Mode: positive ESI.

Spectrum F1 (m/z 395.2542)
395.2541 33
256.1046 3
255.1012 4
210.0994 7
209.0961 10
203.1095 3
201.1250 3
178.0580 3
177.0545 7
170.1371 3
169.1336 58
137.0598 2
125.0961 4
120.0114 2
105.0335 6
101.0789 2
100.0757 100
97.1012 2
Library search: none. Ranked ion formulas (unconfirmed): C21H35N2O5+, score 0.83. If C21H35N2O5+: assigned ions: 209.0961 C15H13O+, 177.0545 C10H9O3+, 169.1336 C9H17N2O+, 125.0961 C8H13O+, 105.0335 C7H5O+, 100.0757 C5H10NO+. It comes off at 143 s.

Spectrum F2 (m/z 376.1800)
376.1788 30 C17H30NO6S+ precursor
358.1690 9 C17H28NO5S+ loss of H2O
237.1485 8 C14H21O3+ loss of C3H9NO3S
219.1382 17 C14H19O2+ loss of C3H11NO4S
211.1330 9 C12H19O3+ loss of C5H11NO3S
173.1324 8 C13H17+
159.1170 16 C12H15+
155.0703 17 C8H11O3+
135.1168 11 C10H15+
133.1012 18 C10H13+
129.0546 100 C6H9O3+
122.0271 8 C3H8NO2S+
111.0441 42 C6H7O2+
109.1012 11 C8H13+
95.0856 15 C7H11+
93.0700 9 C7H9+
88.0394 14 C3H6NO2+
85.0285 13 C4H5O2+
Best ion formula, uncertain: C17H30NO6S+. It comes off at 144 s.

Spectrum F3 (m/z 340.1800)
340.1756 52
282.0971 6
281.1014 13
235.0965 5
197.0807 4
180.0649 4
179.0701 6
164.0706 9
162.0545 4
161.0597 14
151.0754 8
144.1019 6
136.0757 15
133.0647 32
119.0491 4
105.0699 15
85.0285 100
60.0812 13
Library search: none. No formula scored well. Low-mass fragments fit 144.1019 C7H14NO2+, 136.0757 C8H10NO+, 105.0699 C8H9+, 85.0285 C4H5O2+, 60.0812 C3H10N+. It comes off at 129 s.

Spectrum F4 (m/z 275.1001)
275.1003 100 C12H16N2NaO4+ precursor
257.1287 7
257.0861 5
239.0915 5
229.1341 5
201.0659 8 C11H9N2O2+ loss of CH7NaO2
193.0858 12 C11H13O3+ loss of CH3N2NaO
188.0683 5 C9H11NNaO2+ loss of C3H5NO2
187.0843 11 C9H12N2NaO+ loss of C3H4O3
147.0807 4 C10H11O+ loss of C2H5N2NaO3
144.0809 13 C10H10N+ loss of C2H6NNaO4
135.1169 6 C10H15+ loss of C2HN2NaO4
133.0648 7 C9H9O+ loss of C3H7N2NaO3
132.0656 6 C5H10NO3+ loss of C7H6NNaO
107.0857 4 C8H11+ loss of C4H5N2NaO4
93.0699 6 C7H9+ loss of C5H7N2NaO4
91.0543 5 C7H7+ loss of C5H9N2NaO4
84.0809 7 C5H10N+ loss of C7H6NNaO4
Best ion formula, uncertain: C12H16N2NaO4+. It comes off at 134 s.

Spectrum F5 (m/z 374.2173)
374.2173 100 C18H32NO7+ precursor
286.0607 8
285.0576 80
279.1223 40 C15H19O5+ loss of C3H13NO2
239.0524 19
198.1208 9
198.0525 36 C9H10O5+•
197.1164 38 C11H17O3+ loss of C7H15NO4
177.0910 11 C11H13O2+ loss of C7H19NO5
153.0910 53 C9H13O2+
149.0962 8 C10H13O+
135.0804 29 C9H11O+
125.0961 9 C8H13O+
111.0804 10 C7H11O+
107.0855 23 C8H11+
93.0699 12 C7H9+
85.0285 26 C4H5O2+
60.0813 18 C3H10N+
C18H32NO7+; most likely C18H31NO7 as [M+H]+. No structure assigned. It comes off at 134 s.

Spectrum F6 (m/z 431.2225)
431.2209 64 C20H35N2O6S+ precursor
296.1851 5 C16H26NO4+ loss of C4H9NO2S
255.1006 13 C8H19N2O5S+ loss of C12H16O
251.1277 29 C14H19O4+ loss of C6H16N2O2S
209.0964 7
167.1067 9 C10H15O2+
149.0961 11 C10H13O+
144.1019 19 C7H14NO2+
132.0114 5 C4H6NO2S+
130.0863 27 C6H12NO2+
122.0270 5 C3H8NO2S+
121.1012 17 C9H13+
107.0855 13 C8H11+
93.0699 12 C7H9+
85.0285 100 C4H5O2+
84.0809 5 C5H10N+
79.0544 10 C6H7+
60.0812 19 C3H10N+
Best ion formula, uncertain: C20H35N2O6S+. It comes off at 136 s.

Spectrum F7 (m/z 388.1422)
310.1100 17 C15H20NO4S+ loss of C2H6O3
265.0884 9 C14H17O3S+ loss of C3H9NO4
211.1306 8
209.1291 9
181.0317 12 C9H9O2S+
177.1638 11 C13H21+
175.1481 21 C13H19+
160.0605 100 C6H10NO4+
142.0499 16 C6H8NO3+
133.1011 16 C10H13+
119.0855 14 C9H11+
116.0705 9 C5H10NO2+
114.0549 41 C5H8NO2+
97.0107 11 C5H5S+
88.0393 12 C3H6NO2+
85.0285 14 C4H5O2+
71.0494 8 C4H7O+
70.0655 11 C4H8N+
C17H26NO7S+; most likely C17H25NO7S as [M+H]+. No structure assigned. It comes off at 128 s.

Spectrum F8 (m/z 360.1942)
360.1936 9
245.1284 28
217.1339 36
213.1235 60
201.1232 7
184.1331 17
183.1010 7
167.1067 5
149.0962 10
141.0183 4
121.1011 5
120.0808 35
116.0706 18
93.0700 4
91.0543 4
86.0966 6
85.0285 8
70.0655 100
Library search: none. Ranked ion formulas (unconfirmed): C16H30N3O4S+, score 0.16. Low-mass fragments fit 149.0962 C10H13O+, 121.1011 C9H13+, 120.0808 C8H10N+, 116.0706 C5H10NO2+, 86.0966 C5H12N+, 85.0285 C4H5O2+, 70.0655 C4H8N+. It comes off at 133 s.

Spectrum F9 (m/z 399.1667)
223.1312 100
222.1121 18
205.1215 85 C13H17O2+ loss of C6H10O7
187.1117 35 C13H15O+
177.1272 49 C12H17O+
175.1118 86 C12H15O+
165.0911 74 C10H13O2+
163.1118 43 C11H15O+
159.1169 28 C12H15+
145.1012 23 C11H13+
141.0182 17 C6H5O4+
137.0962 49 C9H13O+
135.0804 28 C9H11O+
131.0339 14 C5H7O4+
121.1011 16 C9H13+
121.0648 17 C8H9O+
113.0233 16 C5H5O3+
85.0296 31
Best ion formula, uncertain: C19H27O9+. It comes off at 139 s.

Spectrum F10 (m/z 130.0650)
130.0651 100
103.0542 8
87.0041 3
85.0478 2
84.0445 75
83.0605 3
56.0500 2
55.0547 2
The ion is C9H8N+. This ion alone may not settle the call. It comes off at 129 s.

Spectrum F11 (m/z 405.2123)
211.1693 100 C13H23O2+ loss of C6H10O7
193.1587 93 C13H21O+
175.1482 98 C13H19+
151.1481 10 C11H19+
149.1325 17 C11H17+
141.0182 31 C6H5O4+
137.0961 18 C9H13O+
135.1168 48 C10H15+
133.1012 22 C10H13+
123.1168 32 C9H15+
123.0805 10 C8H11O+
119.0856 58 C9H11+
109.1012 36 C8H13+
107.0855 15 C8H11+
105.0699 13 C8H9+
95.0855 33 C7H11+
93.0699 12 C7H9+
81.0700 14 C6H9+
C19H33O9+; most likely C19H32O9 as [M+H]+. No structure assigned. This ion alone may not settle the call. It comes off at 144 s.

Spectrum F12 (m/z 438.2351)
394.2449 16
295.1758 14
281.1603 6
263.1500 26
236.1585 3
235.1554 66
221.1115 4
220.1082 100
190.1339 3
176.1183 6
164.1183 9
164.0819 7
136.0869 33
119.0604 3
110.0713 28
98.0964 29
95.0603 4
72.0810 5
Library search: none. Ranked ion formulas (unconfirmed): C20H32N5O6+, score 0.14. Losses from the precursor: CO2 to 394.2449, C8H13NO5 to 235.1554. Low-mass fragments fit 164.1183 C9H14N3+, 136.0869 C7H10N3+, 110.0713 C5H8N3+, 98.0964 C6H12N+. It comes off at 130 s.

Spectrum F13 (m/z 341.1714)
341.1713 65 C16H25N2O6+ precursor
282.0969 26 C13H16NO6+ loss of C3H9N
281.1016 8 C14H17O6+ loss of C2H8N2
264.0862 7 C13H14NO5+ loss of C3H11NO
238.1074 12 C12H16NO4+ loss of C4H9NO2
180.0653 23 C9H10NO3+ loss of C7H15NO3
169.1336 16 C9H17N2O+ loss of C7H8O5
166.0862 9 C9H12NO2+ loss of C7H13NO4
164.0706 9 C9H10NO2+ loss of C7H15NO4
162.0545 18 C9H8NO2+ loss of C7H17NO4
161.0598 8 C10H9O2+ loss of C6H16N2O4
144.1020 10 C7H14NO2+ loss of C9H11NO4
136.0757 71 C8H10NO+
133.0648 22 C9H9O+
105.0699 13 C8H9+
100.0757 10 C5H10NO+
85.0285 100 C4H5O2+
60.0813 27 C3H10N+
Best ion formula, uncertain: C16H25N2O6+. It comes off at 128 s.

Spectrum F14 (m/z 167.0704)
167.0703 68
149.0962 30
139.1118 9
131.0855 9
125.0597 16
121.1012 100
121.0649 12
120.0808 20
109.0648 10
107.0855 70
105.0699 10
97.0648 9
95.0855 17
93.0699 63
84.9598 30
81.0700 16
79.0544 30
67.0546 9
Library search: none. No formula scored well. Losses from the precursor: C2H2O to 125.0597, CH2O2 to 121.0649, C2H2O3 to 93.0699, C3H2O3 to 81.0700. Low-mass fragments fit 125.0597 C7H9O2+, 121.0649 C8H9O+, 109.0648 C7H9O+, 107.0855 C8H11+, 105.0699 C8H9+, 97.0648 C6H9O+, 95.0855 C7H11+, 93.0699 C7H9+, 81.0700 C6H9+, 79.0544 C6H7+, 67.0546 C5H7+. It comes off at 141 s.

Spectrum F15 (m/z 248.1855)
248.1856 100 C12H26NO4+ precursor
230.1751 58 C12H24NO3+ loss of H2O
212.1645 41 C12H22NO2+ loss of 2 H2O
194.1539 50 C12H20NO+ loss of 3 H2O
182.1540 15 C11H20NO+ loss of CH6O3
160.0870 10
136.0757 19 C8H10NO+ loss of C4H16O3
130.0499 18 C5H8NO3+ loss of C7H18O
129.0657 14
102.0550 15 C4H8NO2+ loss of C8H18O2
95.0855 14 C7H11+ loss of C5H15NO4
93.0699 12 C7H9+ loss of C5H17NO4
91.0542 33 C7H7+ loss of C5H19NO4
84.0445 34 C4H6NO+ loss of C8H20O3
81.0700 16 C6H9+ loss of C6H17NO4
70.0655 13 C4H8N+ loss of C8H18O4
67.0546 11 C5H7+ loss of C7H19NO4
60.0449 85 C2H6NO+ loss of C10H20O3
A weak lead: SPB 12:1;O4, C12H25NO4, [M+H]+. It comes off at 130 s.

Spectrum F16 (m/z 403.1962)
227.1637 14 C13H23O3+ loss of C6H8O6
227.0823 6
210.1572 5
209.1536 100 C13H21O2+ loss of C6H10O7
191.1430 26 C13H19O+
173.1325 14 C13H17+
163.1482 8 C12H19+
151.1118 8 C10H15O+
149.1325 6 C11H17+
149.0961 14 C10H13O+
141.0182 11 C6H5O4+
133.1011 13 C10H13+
121.1011 8 C9H13+
109.1012 6 C8H13+
107.0855 7 C8H11+
101.0597 6 C5H9O2+
99.0805 18 C6H11O+
83.0857 5 C6H11+
C19H31O9+; most likely C19H30O9 as [M+H]+. No structure assigned. It comes off at 128 s.

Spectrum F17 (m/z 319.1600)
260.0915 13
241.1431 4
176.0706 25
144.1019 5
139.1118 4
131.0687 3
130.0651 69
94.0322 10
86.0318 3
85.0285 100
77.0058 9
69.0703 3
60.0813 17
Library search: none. No formula scored well. Low-mass fragments fit 144.1019 C7H14NO2+, 130.0651 C9H8N+, 85.0285 C4H5O2+, 60.0813 C3H10N+. It comes off at 135 s.

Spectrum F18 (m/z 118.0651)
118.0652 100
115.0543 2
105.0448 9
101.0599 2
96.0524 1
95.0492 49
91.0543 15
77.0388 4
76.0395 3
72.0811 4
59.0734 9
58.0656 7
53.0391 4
The ion is C8H8N+. It comes off at 132 s.

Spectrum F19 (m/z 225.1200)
207.1136 58
189.1035 24
183.1129 35 C9H15N2O2+ loss of H3NaO
179.1189 12
165.1024 40 C9H13N2O+ loss of H5NaO2
161.1075 54
161.0958 10
151.0391 9
148.0756 33 C9H10NO+ loss of H8NNaO2
147.0916 13 C9H11N2+ loss of H7NaO3
141.1022 83 C7H13N2O+ loss of C2H5NaO2
120.0808 100 C8H10N+ loss of CH8NNaO3
119.0855 9 C9H11+ loss of H7N2NaO3
116.0706 39 C5H10NO2+ loss of C4H8NNaO
113.1073 15 C6H13N2+ loss of C3H5NaO3
113.0345 10 C4H5N2O2+ loss of C5H13NaO
85.0397 17 C3H5N2O+ loss of C6H13NaO2
70.0655 22 C4H8N+ loss of C5H10NNaO3
Best ion formula, uncertain: C9H18N2NaO3+. This spectrum alone may not be enough to confirm it. It comes off at 129 s.

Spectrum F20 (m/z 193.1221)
193.1219 22 C12H17O2+ precursor
176.0706 15
175.1117 23 C12H15O+ loss of H2O
147.1169 31 C11H15+ loss of CH2O2
147.0806 16 C10H11O+ loss of C2H6O
146.0601 12
135.0441 10 C8H7O2+ loss of C4H10
133.1012 85 C10H13+ loss of C2H4O2
133.0649 25 C9H9O+ loss of C3H8O
131.0856 9 C10H11+ loss of C2H6O2
130.0652 32
119.0855 24 C9H11+ loss of C3H6O2
119.0492 100 C8H7O+ loss of C4H10O
107.0855 11 C8H11+ loss of C4H6O2
105.0699 30 C8H9+ loss of C4H8O2
105.0336 9 C7H5O+ loss of C5H12O
93.0699 13 C7H9+ loss of C5H8O2
91.0543 21 C7H7+ loss of C5H10O2
Likely Jasmonic acid, CCC=CCC1C(=O)CCC1CC(=O)O or a close isomer (C12H18O3, [M+H-H2O]+). It comes off at 137 s.
Ranked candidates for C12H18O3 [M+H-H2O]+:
Jasmonic acid, CCC=CCC1C(=O)CCC1CC(=O)O: 0.44
something else: 0.56

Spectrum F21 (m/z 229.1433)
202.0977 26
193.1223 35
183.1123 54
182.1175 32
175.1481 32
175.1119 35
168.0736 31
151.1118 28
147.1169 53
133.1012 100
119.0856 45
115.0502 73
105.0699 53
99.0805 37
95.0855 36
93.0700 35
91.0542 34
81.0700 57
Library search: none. No formula scored well. Losses from the precursor: 2 H2O to 193.1223, 3 H2O to 175.1119. Low-mass fragments fit 151.1118 C10H15O+, 99.0805 C6H11O+, 95.0855 C7H11+, 93.0700 C7H9+, 81.0700 C6H9+. It comes off at 138 s.

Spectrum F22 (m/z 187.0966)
170.1175 14
169.0861 13 C9H13O3+ loss of H2O
151.0754 65 C9H11O2+ loss of 2 H2O
141.0910 15 C8H13O2+ loss of CH2O2
125.0597 23 C7H9O2+ loss of C2H6O2
123.1166 6
123.0804 100 C8H11O+ loss of CH2O2 + H2O
111.0804 7 C7H11O+ loss of C2H4O3
109.1012 8 C8H13+ loss of CH2O4
105.0699 9 C8H9+ loss of CH6O4
95.0855 38 C7H11+ loss of C2H4O4
84.0890 5
83.0857 51 C6H11+ loss of C3H4O4
81.0700 24 C6H9+ loss of C3H6O4
79.0544 8 C6H7+ loss of C3H8O4
76.0396 7
67.0546 6 C5H7+ loss of C4H8O4
55.0547 6 C4H7+ loss of C5H8O4
C9H15O4+; most likely C9H14O4 as [M+H]+. No structure assigned. It comes off at 144 s.

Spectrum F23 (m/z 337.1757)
337.1757 100 C17H25N2O5+ precursor
278.1019 19 C14H16NO5+ loss of C3H9N
199.0213 7
194.0811 13 C10H12NO3+ loss of C7H13NO2
185.0444 10 C8H9O5+ loss of C9H16N2
177.0743 3
176.0707 63 C10H10NO2+ loss of C7H15NO3
161.0574 6
149.0795 3
148.0757 74 C9H10NO+ loss of C8H15NO4
144.1019 9 C7H14NO2+ loss of C10H11NO3
130.0862 4 C6H12NO2+
130.0651 8 C9H8N+
101.0234 3
100.0757 5 C5H10NO+
94.0651 46 C6H8N+
85.0285 84 C4H5O2+
60.0812 17 C3H10N+
C17H25N2O5+; most likely C17H24N2O5 as [M+H]+. No structure assigned. It comes off at 135 s.
Ranked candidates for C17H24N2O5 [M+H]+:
C[N+](C)(C)CC(CC(=O)[O-])OC(=O)CCC(=O)Nc1ccccc1 (in silico): 0.22
something else: 0.78

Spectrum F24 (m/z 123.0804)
123.0804 100 C8H11O+ precursor
106.0368 3
105.0699 8 C8H9+ loss of H2O
105.0335 18
96.0889 2
95.0856 63 C7H11+ loss of CO
95.0492 16 C6H7O+ loss of C2H4
93.0699 9 C7H9+ loss of CH2O
88.0232 32
81.0701 52 C6H9+ loss of C2H2O
80.0578 3
79.0545 41 C6H7+ loss of C2H4O
79.0181 46 C5H3O+ loss of C3H8
70.0129 6
67.0546 37 C5H7+ loss of C3H4O
56.9653 18
55.0548 5 C4H7+ loss of C4H4O
55.0184 3 C3H3O+ loss of C5H8
C8H11O+; most likely C8H10O as [M+H]+. No structure assigned. It comes off at 143 s.

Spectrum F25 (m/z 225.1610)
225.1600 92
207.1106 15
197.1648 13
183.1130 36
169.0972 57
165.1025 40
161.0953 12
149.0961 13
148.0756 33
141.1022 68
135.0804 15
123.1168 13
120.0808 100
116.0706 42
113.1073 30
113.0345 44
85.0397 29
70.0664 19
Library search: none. No formula scored well. Low-mass fragments fit 169.0972 C8H13N2O2+, 165.1025 C9H13N2O+, 149.0961 C10H13O+, 141.1022 C7H13N2O+, 135.0804 C9H11O+, 123.1168 C9H15+, 120.0808 C8H10N+, 116.0706 C5H10NO2+, 113.1073 C6H13N2+, 113.0345 C4H5N2O2+, 85.0397 C3H5N2O+. It comes off at 132 s.

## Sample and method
Organism or sample type: Homo sapiens
Mass spectrometer: Q Exactive
Clinical group: healthy
Extract: methanol
Material: urine
Method: C18 positive ESI, Q Exactive
Study: Amerindians UrbanizationGradient
Keywords: feces, urine, skin, urban
Repository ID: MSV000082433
